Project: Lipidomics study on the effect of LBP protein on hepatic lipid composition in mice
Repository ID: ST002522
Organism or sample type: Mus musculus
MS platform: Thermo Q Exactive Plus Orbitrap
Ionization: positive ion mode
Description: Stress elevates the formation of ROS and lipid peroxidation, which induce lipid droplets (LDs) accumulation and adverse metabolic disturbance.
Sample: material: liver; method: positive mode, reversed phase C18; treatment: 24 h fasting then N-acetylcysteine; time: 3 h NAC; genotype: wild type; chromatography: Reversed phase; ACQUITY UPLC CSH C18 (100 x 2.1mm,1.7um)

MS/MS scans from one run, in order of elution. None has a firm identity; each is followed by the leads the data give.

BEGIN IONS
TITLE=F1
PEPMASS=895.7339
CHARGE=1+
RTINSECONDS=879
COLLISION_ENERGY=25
81.0704 1 C6H9+
95.0858 1 C7H11+
319.2234 3
321.2386 1
595.4712 1 C37H64NaO4+
597.4858 2 C37H66NaO4+
599.5013 2 C37H68NaO4+
613.4799 4 C37H66NaO5+
615.4390 1
615.5047 1
617.4523 4
619.4688 3
639.4954 6 C39H68NaO5+
895.7221 100
END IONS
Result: Ion formula probably C55H100NaO7+.

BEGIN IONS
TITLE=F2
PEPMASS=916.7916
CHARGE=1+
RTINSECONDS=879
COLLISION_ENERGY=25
81.0703 97 C6H9+
91.0545 46 C7H7+
93.0702 52 C7H9+
95.0858 84 C7H11+
109.1012 48 C8H13+
121.1011 51 C9H13+
570.4580 91
571.4615 91 C36H61NO4+•
599.5024 100 C39H67O4+
601.5175 67 C39H69O4+
603.5327 47
648.5057 60
649.5085 85
881.7592 44 C57H101O6+ (H2O + NH3 lost)
END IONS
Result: Ion formula probably C57H106NO7+. The spectrum may be mixed.

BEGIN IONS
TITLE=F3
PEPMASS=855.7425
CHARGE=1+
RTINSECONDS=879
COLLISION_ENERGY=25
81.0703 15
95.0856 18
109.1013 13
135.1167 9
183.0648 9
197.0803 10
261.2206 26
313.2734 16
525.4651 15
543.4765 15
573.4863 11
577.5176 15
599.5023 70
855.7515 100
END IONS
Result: Fragments with one fitting formula: 135.1167 C10H15+, 109.1013 C8H13+, 95.0856 C7H11+, 81.0703 C6H9+.

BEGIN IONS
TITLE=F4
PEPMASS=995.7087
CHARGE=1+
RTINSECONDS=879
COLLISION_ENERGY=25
79.0548 2 C6H7+
81.0703 2 C6H9+
91.0545 2 C7H7+
93.0702 2 C7H9+
95.0859 2 C7H11+
102.1279 2
351.2293 3 C22H32NaO2+
645.4874 3
667.4694 18 C43H64NaO4+
669.4850 3 C43H66NaO4+
691.4683 4 C45H64NaO4+
693.4840 5 C45H66NaO4+
717.4836 5 C47H66NaO4+
995.7087 100 C65H96NaO6+ precursor
END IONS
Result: Ion formula probably C65H96NaO6+.

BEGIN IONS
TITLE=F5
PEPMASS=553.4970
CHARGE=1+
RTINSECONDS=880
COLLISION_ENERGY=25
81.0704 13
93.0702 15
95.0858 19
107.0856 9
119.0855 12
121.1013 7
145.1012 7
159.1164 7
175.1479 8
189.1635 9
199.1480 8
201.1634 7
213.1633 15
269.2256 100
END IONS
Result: Composition C38H65O2+; not identified further.

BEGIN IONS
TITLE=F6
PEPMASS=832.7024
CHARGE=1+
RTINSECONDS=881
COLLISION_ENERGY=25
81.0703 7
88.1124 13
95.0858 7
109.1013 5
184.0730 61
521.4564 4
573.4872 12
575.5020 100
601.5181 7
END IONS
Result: Fragments with one fitting formula: 109.1013 C8H13+, 95.0858 C7H11+, 88.1124 C5H14N+, 81.0703 C6H9+.

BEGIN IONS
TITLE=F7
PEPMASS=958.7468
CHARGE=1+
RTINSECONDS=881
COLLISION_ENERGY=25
79.0547 12 C6H7+
81.0703 37 C6H9+
88.1125 67
93.0703 14 C7H9+
95.0858 37 C7H11+
107.0855 12 C8H11+
109.1014 20 C8H13+
121.1012 15 C9H13+
123.1168 15 C9H15+
133.1010 13 C10H13+
263.2364 14 C18H31O+
307.2046 16
337.2733 20 C21H37O3+
599.5028 100 C39H67O4+
END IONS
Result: Ion formula probably C61H100NO7+.

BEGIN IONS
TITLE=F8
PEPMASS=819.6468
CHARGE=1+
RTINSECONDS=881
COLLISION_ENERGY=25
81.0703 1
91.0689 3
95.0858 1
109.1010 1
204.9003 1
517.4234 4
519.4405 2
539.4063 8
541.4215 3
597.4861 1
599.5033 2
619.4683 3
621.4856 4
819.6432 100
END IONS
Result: Fragments with one fitting formula: 109.1010 C8H13+, 95.0858 C7H11+, 81.0703 C6H9+.
